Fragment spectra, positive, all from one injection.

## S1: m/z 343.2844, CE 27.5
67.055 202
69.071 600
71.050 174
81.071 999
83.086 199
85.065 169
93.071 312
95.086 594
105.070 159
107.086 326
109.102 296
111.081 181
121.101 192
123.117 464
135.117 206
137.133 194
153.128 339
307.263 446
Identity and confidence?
Mass differences fit 2 H2O to 307.263. Fragments: 123.117 C9H15+, 95.086 C7H11+, 81.071 C6H9+, 69.071 C5H9+. Ion C20H39O4+, likely [M+H]+ of C20H38O4; structure open.

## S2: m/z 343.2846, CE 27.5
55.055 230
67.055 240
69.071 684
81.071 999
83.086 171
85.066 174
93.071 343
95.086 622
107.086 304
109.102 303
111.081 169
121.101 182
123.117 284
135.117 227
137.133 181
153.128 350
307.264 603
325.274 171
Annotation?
Mass differences fit H2O to 325.274, 2 H2O to 307.264. Peaks explained: 307.264 C20H35O2+, 153.128 C10H17O+, 95.086 C7H11+, 93.071 C7H9+, 81.071 C6H9+, 69.071 C5H9+. Ion C20H39O4+, likely [M+H]+ of C20H38O4; structure open.

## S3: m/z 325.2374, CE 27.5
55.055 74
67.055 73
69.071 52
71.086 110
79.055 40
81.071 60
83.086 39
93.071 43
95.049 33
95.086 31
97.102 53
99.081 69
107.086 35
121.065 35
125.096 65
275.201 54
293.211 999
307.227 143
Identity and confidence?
Mass differences fit H2O to 307.227, CH4O to 293.211. Main product ions: 307.227 C19H31O3+, 293.211 C18H29O3+. Tentatively the lipid FA 18:3;O2 methyl ester (C19H32O4, [M+H]+).

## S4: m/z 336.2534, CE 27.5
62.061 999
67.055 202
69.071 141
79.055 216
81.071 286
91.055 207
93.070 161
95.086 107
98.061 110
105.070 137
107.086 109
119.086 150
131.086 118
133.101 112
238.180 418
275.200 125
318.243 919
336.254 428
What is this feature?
Mass differences fit H2O to 318.243. Main product ions: 318.243 C20H32NO2+, 238.180 C14H24NO2+, 62.061 C2H8NO+. Tentatively the lipid NAE 18:4;O (C20H33NO3, [M+H]+).

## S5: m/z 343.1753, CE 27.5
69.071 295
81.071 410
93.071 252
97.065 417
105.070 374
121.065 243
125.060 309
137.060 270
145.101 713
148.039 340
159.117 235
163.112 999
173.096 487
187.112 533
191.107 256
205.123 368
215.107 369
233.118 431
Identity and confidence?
Mass differences fit C6H12O6 to 163.112. Low-mass fragments fit 163.112 C11H15O+, 145.101 C11H13+, 105.070 C8H9+, 97.065 C6H9O+, 81.071 C6H9+.

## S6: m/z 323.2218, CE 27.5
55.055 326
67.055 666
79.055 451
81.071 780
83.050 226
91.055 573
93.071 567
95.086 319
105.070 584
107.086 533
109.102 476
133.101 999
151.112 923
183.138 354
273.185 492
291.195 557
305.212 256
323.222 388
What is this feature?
Mass differences fit H2O to 305.212, CH4O to 291.195. Fragment formulas: 151.112 C10H15O+, 133.101 C10H13+, 81.071 C6H9+. Tentatively the lipid FA 18:4;O2 methyl ester (C19H30O4, [M+H]+).

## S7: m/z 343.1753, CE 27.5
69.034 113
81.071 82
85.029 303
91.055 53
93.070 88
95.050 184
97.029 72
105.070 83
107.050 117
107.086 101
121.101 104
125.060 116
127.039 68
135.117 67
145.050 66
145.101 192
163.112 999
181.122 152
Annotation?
Mass differences fit C6H10O5 to 181.122, C6H12O6 to 163.112. Main product ions: 163.112 C11H15O+, 145.101 C11H13+, 85.029 C4H5O2+. Ion C17H27O7+, likely [M+H]+ of C17H26O7; structure open.
Candidates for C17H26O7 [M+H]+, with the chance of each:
  0.13 Jasmolone glucoside, CCC=CCC1=C(C)C(OC2OC(CO)C(O)C(O)C2O)CC1=O
  0.87 something else

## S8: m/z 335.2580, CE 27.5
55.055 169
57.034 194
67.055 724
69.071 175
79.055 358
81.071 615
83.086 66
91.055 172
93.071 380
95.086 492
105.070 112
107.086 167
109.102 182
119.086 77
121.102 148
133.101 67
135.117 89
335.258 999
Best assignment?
Fragments: 95.086 C7H11+, 93.071 C7H9+, 81.071 C6H9+, 67.055 C5H7+. Tentatively the lipid MG 18:3 (C21H36O4, [M+H-H2O]+).

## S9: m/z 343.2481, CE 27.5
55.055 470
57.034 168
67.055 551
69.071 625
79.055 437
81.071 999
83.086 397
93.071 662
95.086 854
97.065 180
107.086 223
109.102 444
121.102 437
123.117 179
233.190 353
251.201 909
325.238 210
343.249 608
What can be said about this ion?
Mass differences fit H2O to 325.238. Fragment formulas: 251.201 C16H27O2+, 95.086 C7H11+, 93.071 C7H9+, 81.071 C6H9+, 69.071 C5H9+, 67.055 C5H7+. Ion C19H35O5+, likely [M+H]+ of C19H34O5; structure open.

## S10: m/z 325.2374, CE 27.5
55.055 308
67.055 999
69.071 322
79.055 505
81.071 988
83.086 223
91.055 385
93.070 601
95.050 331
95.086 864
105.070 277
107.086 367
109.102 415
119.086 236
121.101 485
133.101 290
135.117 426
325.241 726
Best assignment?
Low-mass fragments fit 135.117 C10H15+, 121.101 C9H13+, 95.086 C7H11+, 93.070 C7H9+, 81.071 C6H9+.

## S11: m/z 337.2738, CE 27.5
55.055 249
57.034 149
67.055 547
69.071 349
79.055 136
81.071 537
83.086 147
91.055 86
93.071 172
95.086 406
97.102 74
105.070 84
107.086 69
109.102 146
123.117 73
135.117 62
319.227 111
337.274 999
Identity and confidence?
Fragments: 81.071 C6H9+, 67.055 C5H7+. Probably MG 18:2, C21H38O4, as [M+H-H2O]+.

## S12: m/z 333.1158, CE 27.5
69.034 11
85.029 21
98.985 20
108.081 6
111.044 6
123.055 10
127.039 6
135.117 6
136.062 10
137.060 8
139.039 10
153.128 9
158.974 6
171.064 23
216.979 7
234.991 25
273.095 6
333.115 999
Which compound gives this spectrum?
Mass differences fit C2H4O2 to 273.095, C6H10O5 to 171.064. Low-mass fragments fit 153.128 C10H17O+, 137.060 C8H9O2+, 136.062 C5H6N5+, 123.055 C6H7N2O+, 85.029 C4H5O2+. Often a marker: 136.062 (protonated adenine); isomers are possible.

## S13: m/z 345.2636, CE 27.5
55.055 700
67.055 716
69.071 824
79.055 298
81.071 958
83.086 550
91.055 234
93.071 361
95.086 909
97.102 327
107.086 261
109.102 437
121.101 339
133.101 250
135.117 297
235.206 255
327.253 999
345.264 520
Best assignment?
Mass differences fit H2O to 327.253. Fragments: 327.253 C19H35O4+, 81.071 C6H9+. Tentatively the lipid MG 16:1;O (C19H36O5, [M+H]+).

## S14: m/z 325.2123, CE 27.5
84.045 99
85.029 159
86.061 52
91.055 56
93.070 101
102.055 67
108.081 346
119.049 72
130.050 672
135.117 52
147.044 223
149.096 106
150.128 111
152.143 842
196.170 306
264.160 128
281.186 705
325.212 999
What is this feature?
Mass differences fit C5H7NO3 to 196.170. Low-mass fragments fit 152.143 C10H18N+, 150.128 C10H16N+, 130.050 C5H8NO3+, 108.081 C7H10N+, 85.029 C4H5O2+.

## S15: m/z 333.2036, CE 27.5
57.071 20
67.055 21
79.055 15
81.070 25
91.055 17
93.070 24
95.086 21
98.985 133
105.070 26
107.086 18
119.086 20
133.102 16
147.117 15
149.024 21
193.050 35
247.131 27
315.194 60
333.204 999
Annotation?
Mass differences fit H2O to 315.194. Ranked ion formulas (unconfirmed): C18H30NaO4+ 0.60. Top candidate: [M+Na]+ of C18H30O4. Assuming C18H30NaO4+: assigned ions: 315.194 C18H28NaO3+, 247.131 C13H20NaO3+, 105.070 C8H9+.

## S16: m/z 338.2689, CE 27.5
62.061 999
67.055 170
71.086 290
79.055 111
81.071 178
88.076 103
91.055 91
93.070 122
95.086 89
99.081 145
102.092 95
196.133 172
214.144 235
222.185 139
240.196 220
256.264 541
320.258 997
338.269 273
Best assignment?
Mass differences fit H2O to 320.258. Main product ions: 320.258 C20H34NO2+, 256.264 C16H34NO+, 240.196 C14H26NO2+, 214.144 C11H20NO3+, 71.086 C5H11+, 62.061 C2H8NO+. Probably NAE 18:3;O, C20H35NO3, as [M+H]+.

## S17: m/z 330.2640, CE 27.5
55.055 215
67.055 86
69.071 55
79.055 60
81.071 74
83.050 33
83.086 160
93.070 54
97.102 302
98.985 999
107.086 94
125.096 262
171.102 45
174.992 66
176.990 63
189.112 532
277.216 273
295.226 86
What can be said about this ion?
Fragment formulas: 277.216 C18H29O2+, 189.112 C9H17O4+, 97.102 C7H13+. Ion C18H36NO4+, likely [M+NH4]+ of C18H32O4; structure open.

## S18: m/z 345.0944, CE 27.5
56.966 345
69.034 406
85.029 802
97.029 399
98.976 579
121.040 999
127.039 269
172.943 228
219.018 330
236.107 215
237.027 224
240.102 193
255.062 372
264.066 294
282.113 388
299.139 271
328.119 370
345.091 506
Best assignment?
Low-mass fragments fit 127.039 C6H7O3+, 97.029 C5H5O2+, 85.029 C4H5O2+.

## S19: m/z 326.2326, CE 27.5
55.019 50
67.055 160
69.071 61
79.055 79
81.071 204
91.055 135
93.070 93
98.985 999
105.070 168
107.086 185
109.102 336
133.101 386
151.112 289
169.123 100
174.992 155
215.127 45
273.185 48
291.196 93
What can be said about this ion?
Assigned ions: 133.101 C10H13+, 109.102 C8H13+. Ion C18H32NO4+, likely [M+NH4]+ of C18H28O4; structure open.

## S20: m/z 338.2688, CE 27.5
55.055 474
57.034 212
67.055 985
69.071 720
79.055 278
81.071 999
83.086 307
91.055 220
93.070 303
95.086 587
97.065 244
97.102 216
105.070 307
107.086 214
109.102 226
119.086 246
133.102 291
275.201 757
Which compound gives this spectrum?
Low-mass fragments fit 133.102 C10H13+, 105.070 C8H9+, 95.086 C7H11+, 93.070 C7H9+, 83.086 C6H11+.

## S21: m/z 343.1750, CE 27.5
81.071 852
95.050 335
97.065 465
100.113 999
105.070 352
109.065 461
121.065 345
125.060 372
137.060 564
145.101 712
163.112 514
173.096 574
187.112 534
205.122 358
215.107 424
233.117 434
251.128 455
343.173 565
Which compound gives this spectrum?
Mass differences fit C6H12O6 to 163.112. Fragments: 173.096 C12H13O+, 145.101 C11H13+, 137.060 C8H9O2+, 81.071 C6H9+. Ion C17H27O7+, likely [M+H]+ of C17H26O7; structure open.

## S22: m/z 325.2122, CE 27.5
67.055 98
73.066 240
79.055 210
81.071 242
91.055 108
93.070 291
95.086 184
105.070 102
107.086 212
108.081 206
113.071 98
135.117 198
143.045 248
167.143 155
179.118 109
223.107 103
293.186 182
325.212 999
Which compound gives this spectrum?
Mass differences fit CH4O to 293.186. Low-mass fragments fit 143.045 C5H7N2O3+, 107.086 C8H11+, 93.070 C7H9+, 81.071 C6H9+, 79.055 C6H7+.

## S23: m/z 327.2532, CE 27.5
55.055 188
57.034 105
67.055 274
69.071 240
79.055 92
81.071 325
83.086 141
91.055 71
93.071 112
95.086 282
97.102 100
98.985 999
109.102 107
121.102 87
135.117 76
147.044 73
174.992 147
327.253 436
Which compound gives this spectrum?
Peaks explained: 95.086 C7H11+, 81.071 C6H9+, 69.071 C5H9+, 67.055 C5H7+. Ion formula C19H35O4+; adduct and structure open.

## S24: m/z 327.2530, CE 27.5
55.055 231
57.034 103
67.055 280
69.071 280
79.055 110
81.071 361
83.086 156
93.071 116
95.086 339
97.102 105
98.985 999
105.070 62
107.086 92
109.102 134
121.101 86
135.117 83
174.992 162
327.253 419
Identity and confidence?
Main product ions: 95.086 C7H11+, 81.071 C6H9+, 67.055 C5H7+. Ion formula C19H35O4+; adduct and structure open.

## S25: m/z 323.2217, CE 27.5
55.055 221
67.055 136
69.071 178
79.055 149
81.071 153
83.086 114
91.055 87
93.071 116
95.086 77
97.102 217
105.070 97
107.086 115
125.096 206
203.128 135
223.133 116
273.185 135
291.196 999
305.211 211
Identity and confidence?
Mass differences fit H2O to 305.211, CH4O to 291.196. Main product ions: 291.196 C18H27O3+, 55.055 C4H7+. Tentatively the lipid FA 18:4;O2 methyl ester (C19H30O4, [M+H]+).

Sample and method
Study organism: Robinia pseudoacacia
Acquired on: Q Exactive
Project: Reference metabolome of Robinia pseudoacacia, several tissues, redundant spectra removed
